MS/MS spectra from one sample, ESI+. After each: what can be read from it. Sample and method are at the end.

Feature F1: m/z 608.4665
79.053 3
86.095 4 C5H12N+
95.083 6
104.106 18 C5H14NO+
124.998 3 C2H6O4P+
143.110 3
145.101 3 C11H13+
148.004 4
165.085 3
184.072 82 C5H15NO4P+
258.106 3
277.067 3
279.231 4 C18H31O2+
402.409 3
430.379 8
431.384 3
461.354 3
494.410 3
499.445 3
577.484 4
587.475 4
590.452 6 C32H65NO6P+ (loss of H2O)
591.454 4
605.356 3
605.438 7
605.568 4
606.456 3
608.464 100 C32H67NO7P+ (precursor)
Result: A weak lead: LPC 24:0, C32H66NO7P, [M+H]+. It comes off at 11.5 min.

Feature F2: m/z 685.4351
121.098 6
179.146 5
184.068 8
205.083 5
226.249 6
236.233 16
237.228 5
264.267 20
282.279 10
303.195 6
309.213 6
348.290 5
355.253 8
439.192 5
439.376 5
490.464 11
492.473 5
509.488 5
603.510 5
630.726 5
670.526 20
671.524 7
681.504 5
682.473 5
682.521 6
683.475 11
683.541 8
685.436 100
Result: Composition C42H63NaO4P+; not identified further. Another ion of the same compound would help confirm this. It comes off at 11.5 min.

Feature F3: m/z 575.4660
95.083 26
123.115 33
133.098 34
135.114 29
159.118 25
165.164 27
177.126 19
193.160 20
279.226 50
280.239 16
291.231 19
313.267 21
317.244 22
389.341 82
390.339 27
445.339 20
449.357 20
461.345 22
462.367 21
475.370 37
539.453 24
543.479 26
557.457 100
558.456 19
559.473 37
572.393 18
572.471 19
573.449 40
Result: Tentative composition C36H63O5+. It comes off at 11.5 min.

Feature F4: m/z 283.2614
81.068 4 C6H9+
83.088 7
86.068 6
95.086 8 C7H11+
97.065 21 C6H9O+
97.100 13 C7H13+
107.084 4 C8H11+
109.099 6 C8H13+
115.077 4
115.115 5
121.098 9
123.116 11 C9H15+
125.129 8
129.092 7
135.113 12
137.131 7 C10H17+
143.104 4 C8H15O2+
149.132 11 C11H17+
163.149 7
167.139 5
219.210 48 C16H27+ (loss of C2H8O2)
220.214 16
227.186 6
237.219 64 C16H29O+ (loss of C2H6O)
238.226 17
243.881 6
261.891 11
283.260 100 C18H35O2+ (precursor)
Result: Likely formula C18H34O2 ([M+H]+, ion C18H35O2+). Likely class: Fatty Acyls. It comes off at 11.5 min.

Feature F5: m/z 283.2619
81.068 5
83.085 32 C6H11+
87.040 4
93.070 5 C7H9+
95.085 12 C7H11+
97.101 8 C7H13+
107.083 5
109.102 11 C8H13+
111.083 11
121.099 9 C9H13+
123.119 5
125.086 6
135.116 22 C10H15+
137.131 9 C10H17+
153.161 7 C11H21+
157.122 6 C9H17O2+
163.147 6
185.148 6
195.212 7
210.051 5
219.208 43 C16H27+ (loss of C2H8O2)
220.216 18
227.201 7 C14H27O2+ (loss of C4H8)
237.221 60 C16H29O+ (loss of C2H6O)
238.223 26
279.903 6
280.905 5
283.260 100 C18H35O2+ (precursor)
Result: Likely formula C18H34O2 ([M+H]+, ion C18H35O2+). Likely class: Fatty Acyls. It comes off at 11.5 min.

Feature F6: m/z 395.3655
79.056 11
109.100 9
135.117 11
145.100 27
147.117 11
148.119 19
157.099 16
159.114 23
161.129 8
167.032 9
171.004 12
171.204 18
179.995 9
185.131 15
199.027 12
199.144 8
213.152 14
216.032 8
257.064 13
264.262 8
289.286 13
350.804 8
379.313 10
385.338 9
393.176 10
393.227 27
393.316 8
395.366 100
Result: Tentative composition C29H47+. This scan alone may not settle the call. It comes off at 11.6 min.

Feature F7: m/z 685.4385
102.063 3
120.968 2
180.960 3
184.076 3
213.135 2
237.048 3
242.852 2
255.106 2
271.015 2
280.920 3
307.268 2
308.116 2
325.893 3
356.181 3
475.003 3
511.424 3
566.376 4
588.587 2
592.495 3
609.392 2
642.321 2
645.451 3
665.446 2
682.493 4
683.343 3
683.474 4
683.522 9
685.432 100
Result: Composition C42H63NaO4P+; not identified further. Another ion of the same compound would help confirm this. It comes off at 11.6 min.

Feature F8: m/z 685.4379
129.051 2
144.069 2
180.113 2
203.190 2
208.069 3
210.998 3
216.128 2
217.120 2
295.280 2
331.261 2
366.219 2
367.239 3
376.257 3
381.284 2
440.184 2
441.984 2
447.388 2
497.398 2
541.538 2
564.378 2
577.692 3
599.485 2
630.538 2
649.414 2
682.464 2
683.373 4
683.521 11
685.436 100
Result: Tentative composition C42H63NaO4P+. Another ion of the same compound would help confirm this. It comes off at 11.6 min.

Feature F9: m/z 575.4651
81.070 21 C6H9+
119.084 20 C9H11+
123.117 25 C9H15+
155.105 15 C9H15O2+
189.162 14 C14H21+
253.221 14
261.216 15
277.217 22 C18H29O2+
279.235 17
305.247 21 C20H33O2+
377.340 13 C25H45O2+
389.339 100 C26H45O2+
390.344 31
391.348 15
403.353 15 C27H47O2+
412.386 13
435.344 13 C27H47O4+
475.377 18 C30H51O4+
543.494 13
557.457 62 C36H61O4+ (loss of H2O)
558.464 17
559.471 36
560.480 14
561.461 13
561.493 13
573.405 24
573.448 18
575.461 51 C36H63O5+ (precursor)
Result: Tentative composition C36H63O5+. It comes off at 11.6 min.

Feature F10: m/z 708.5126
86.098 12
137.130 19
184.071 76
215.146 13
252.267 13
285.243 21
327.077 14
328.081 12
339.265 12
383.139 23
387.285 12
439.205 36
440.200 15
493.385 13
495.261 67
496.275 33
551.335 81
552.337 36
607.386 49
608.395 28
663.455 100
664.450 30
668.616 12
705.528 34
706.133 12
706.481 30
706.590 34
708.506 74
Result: Mass differences fit C2H7N to 663.455. Formula candidates: C37H75NO9P+ 0.24. It comes off at 11.6 min.

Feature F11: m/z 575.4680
85.100 20 C6H13+
119.085 34 C9H11+
123.115 22 C9H15+
135.118 19 C10H15+
143.106 24 C8H15O2+
155.105 18 C9H15O2+
169.098 19 C13H13+
181.124 20
247.242 18 C18H31+
265.214 44 C17H29O2+
277.218 20 C18H29O2+
279.232 39 C18H31O2+
371.343 26
389.342 46 C26H45O2+
390.342 21
403.320 18 C26H43O3+
431.348 20 C28H47O3+
445.337 20
455.369 21 C27H51O5+
463.373 25 C29H51O4+
475.375 32 C30H51O4+
541.467 24
557.455 100 C36H61O4+ (loss of H2O)
559.467 82
561.484 30
572.444 47
573.399 31
573.443 51
Result: Tentative composition C36H63O5+. This scan alone may not settle the call. It comes off at 11.6 min.

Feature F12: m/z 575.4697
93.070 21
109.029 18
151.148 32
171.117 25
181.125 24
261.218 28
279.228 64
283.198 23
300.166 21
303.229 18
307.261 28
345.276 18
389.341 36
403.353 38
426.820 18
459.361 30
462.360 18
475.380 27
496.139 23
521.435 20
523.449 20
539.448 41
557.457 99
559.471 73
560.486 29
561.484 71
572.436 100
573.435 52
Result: Tentative composition C36H63O5+. This scan alone may not settle the call. It comes off at 11.7 min.

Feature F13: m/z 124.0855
80.049 4 C5H6N+ (loss of CH4N2)
82.066 4 C5H8N+ (loss of CH2N2)
92.947 4
116.967 2
124.086 100 C6H10N3+ (precursor)
Result: Likely formula C6H9N3 ([M+H]+, ion C6H10N3+). It comes off at 11.7 min.
Structure candidates for C6H9N3 [M+H]+, most likely first: 2-amino-4,6-dimethylpyrimidine, Cc1cc(C)nc(N)n1 41% | not listed 59%

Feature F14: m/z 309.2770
81.070 17 C6H9+
83.087 20
95.084 19 C7H11+
97.100 22 C7H13+
109.101 19 C8H13+
119.083 22 C9H11+
121.098 9
123.118 20 C9H15+
125.130 13 C9H17+
133.098 13
135.116 21 C10H15+
147.113 16
151.115 9
151.148 9 C11H19+
161.132 10 C12H17+
168.110 8
175.147 15
179.140 9 C12H19O+
189.158 13
193.156 13 C13H21O+
219.211 12 C16H27+ (loss of C4H10O2)
221.225 9 C16H29+ (loss of C4H8O2)
245.224 86 C18H29+ (loss of C2H8O2)
246.229 27
247.240 10 C18H31+ (loss of C2H6O2)
263.235 100 C18H31O+ (loss of C2H6O)
264.240 31
309.279 71 C20H37O2+ (precursor)
Result: Likely formula C20H36O2 ([M+H]+, ion C20H37O2+). Likely class: Fatty Acyls. It comes off at 11.7 min.

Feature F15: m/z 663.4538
127.116 7
137.130 6 C10H17+
171.120 6
251.050 10
279.235 5
307.264 10
327.074 29 C18H16O4P+
339.291 6
342.199 6
372.180 5
383.139 21 C22H24O4P+
384.150 7
401.360 7
439.203 42 C26H32O4P+
440.203 11
453.208 5
495.269 52
496.271 23
497.260 6
551.327 39 C34H48O4P+
552.335 22
607.389 40 C38H56O4P+ (loss of C4H8)
608.396 22
660.402 6
660.491 16
661.527 19
661.570 6
663.456 100 C42H64O4P+ (precursor)
Result: Likely Tris(2,4-di-tert-butylphenyl)phosphate, CC(C)(C)c1ccc(OP(=O)(Oc2ccc(C(C)(C)C)cc2C(C)(C)C)Oc2ccc(C(C)(C)C)cc2C(C)(C)C)c(C(C)(C)C)c1 (C42H63O4P, [M+H]+). Likely class: Organic phosphoric acids and derivatives. It comes off at 11.7 min.
Structure candidates for C42H63O4P [M+H]+, most likely first: Tris(2,4-di-tert-butylphenyl)phosphate, CC(C)(C)c1ccc(OP(=O)(Oc2ccc(C(C)(C)C)cc2C(C)(C)C)Oc2ccc(C(C)(C)C)cc2C(C)(C)C)c(C(C)(C)C)c1 77% | not listed 23%

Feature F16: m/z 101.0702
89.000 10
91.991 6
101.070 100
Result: Tentative composition C4H9N2O+. This scan alone may not settle the call. It comes off at 11.7 min.

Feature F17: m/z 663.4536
87.042 19
109.099 14 C8H13+
135.116 19 C10H15+
137.131 11 C10H17+
139.110 12 C9H15O+
177.159 11
279.230 16
307.106 10 C16H20O4P+
307.262 22
335.155 10
337.265 11
383.141 29 C22H24O4P+
439.199 39 C26H32O4P+
495.267 63 C30H40O4P+
496.286 15
551.325 47 C34H48O4P+
552.324 14
570.499 12
607.386 48 C38H56O4P+ (loss of C4H8)
621.307 12
625.511 12
643.546 11
660.371 11
660.478 13
660.541 11
661.487 19
661.533 33
663.456 100 C42H64O4P+ (precursor)
Result: Tentatively Tris(2,4-di-tert-butylphenyl)phosphate, CC(C)(C)c1ccc(OP(=O)(Oc2ccc(C(C)(C)C)cc2C(C)(C)C)Oc2ccc(C(C)(C)C)cc2C(C)(C)C)c(C(C)(C)C)c1 or a related isomer (C42H63O4P, [M+H]+). Likely class: Organic phosphoric acids and derivatives. It comes off at 11.8 min.
Structure candidates for C42H63O4P [M+H]+, most likely first: Tris(2,4-di-tert-butylphenyl)phosphate, CC(C)(C)c1ccc(OP(=O)(Oc2ccc(C(C)(C)C)cc2C(C)(C)C)Oc2ccc(C(C)(C)C)cc2C(C)(C)C)c(C(C)(C)C)c1 45% | tris(2,6-ditert-butylphenyl) phosphate, CC(C)(C)c1cccc(C(C)(C)C)c1OP(=O)(Oc1c(C(C)(C)C)cccc1C(C)(C)C)Oc1c(C(C)(C)C)cccc1C(C)(C)C 4% | not listed 51%

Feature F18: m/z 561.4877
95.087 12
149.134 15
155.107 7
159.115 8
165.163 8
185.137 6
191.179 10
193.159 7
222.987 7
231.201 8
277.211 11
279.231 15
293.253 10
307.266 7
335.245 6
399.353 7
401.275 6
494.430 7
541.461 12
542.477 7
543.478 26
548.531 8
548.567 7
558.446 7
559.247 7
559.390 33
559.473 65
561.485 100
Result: Tentative composition C36H65O4+. This scan alone may not settle the call. It comes off at 11.8 min.

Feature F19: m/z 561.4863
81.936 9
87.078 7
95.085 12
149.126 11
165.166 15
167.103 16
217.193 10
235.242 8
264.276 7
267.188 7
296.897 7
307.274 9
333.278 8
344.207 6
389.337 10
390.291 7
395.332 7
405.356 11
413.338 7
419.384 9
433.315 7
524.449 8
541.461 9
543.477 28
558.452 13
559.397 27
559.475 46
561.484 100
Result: Tentative composition C36H65O4+. It comes off at 11.8 min.

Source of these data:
Species: Mus musculus
Instrument: maXis
Preparation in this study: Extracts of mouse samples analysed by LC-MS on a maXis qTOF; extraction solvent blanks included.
This injection: genotype: wild type; model: MUP-uPA
Study: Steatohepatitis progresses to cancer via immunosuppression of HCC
Tags: HCC, NAFLD, NASH
